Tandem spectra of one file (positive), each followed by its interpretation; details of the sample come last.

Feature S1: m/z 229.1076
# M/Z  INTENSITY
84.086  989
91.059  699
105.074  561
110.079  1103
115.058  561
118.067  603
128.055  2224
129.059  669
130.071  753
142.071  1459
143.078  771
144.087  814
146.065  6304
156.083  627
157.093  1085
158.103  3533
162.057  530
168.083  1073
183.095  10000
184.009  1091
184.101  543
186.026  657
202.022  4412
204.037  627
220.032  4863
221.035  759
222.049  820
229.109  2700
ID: By mass alone: 118.067 C8H8N+. Retention 3.0 min.

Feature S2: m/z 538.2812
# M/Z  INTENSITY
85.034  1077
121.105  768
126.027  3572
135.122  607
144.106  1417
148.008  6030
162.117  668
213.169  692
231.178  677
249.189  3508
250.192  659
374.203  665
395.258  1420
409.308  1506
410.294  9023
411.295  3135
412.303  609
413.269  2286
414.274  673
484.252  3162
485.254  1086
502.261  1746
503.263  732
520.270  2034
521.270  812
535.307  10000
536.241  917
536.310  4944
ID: Ion formula C26H45NNaO7S+; adduct and structure open. Retention 4.6 min.
Fragment ions: 148.008 C4H6NO3S+; 213.169 C13H25S+; 520.270 C26H43NNaO6S+ (loss of H2O)

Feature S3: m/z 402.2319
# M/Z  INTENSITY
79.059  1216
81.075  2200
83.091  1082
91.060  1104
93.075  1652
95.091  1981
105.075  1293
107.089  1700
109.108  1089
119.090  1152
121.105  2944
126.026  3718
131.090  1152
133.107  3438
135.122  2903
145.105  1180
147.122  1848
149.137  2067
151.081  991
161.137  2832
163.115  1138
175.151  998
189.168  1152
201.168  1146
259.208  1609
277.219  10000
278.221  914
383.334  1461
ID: Tentative composition C20H36NO5S+. Retention 5.7 min.
Fragment ions: 105.075 C5H13S+; 119.090 C6H15S+; 131.090 C7H15S+; 133.107 C7H17S+; 145.105 C8H17S+; 147.122 C8H19S+; 161.137 C9H21S+; 163.115 C8H19OS+; 189.168 C11H25S+; 201.168 C12H25S+

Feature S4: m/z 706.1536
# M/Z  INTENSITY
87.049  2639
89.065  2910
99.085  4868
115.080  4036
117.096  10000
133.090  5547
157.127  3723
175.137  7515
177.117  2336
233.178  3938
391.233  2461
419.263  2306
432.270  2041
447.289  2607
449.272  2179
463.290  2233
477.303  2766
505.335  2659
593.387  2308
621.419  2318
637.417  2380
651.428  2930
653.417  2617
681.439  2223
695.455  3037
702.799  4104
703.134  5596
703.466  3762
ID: No confident match or formula. Retention 9.7 min.

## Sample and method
Organism or sample type: Mus musculus
Acquired on: impact
Time: day 10 post-infection
Material: feces
Health: Chagas disease (infected)
Infection phase: post
Method: LC-MS C18 positive ESI, maXis Impact
Latitude and longitude as deposited: 32.84 N, 117.26 W
Extract: 50% methanol
Treatment: Trypanosoma cruzi infection (CL+Luc)
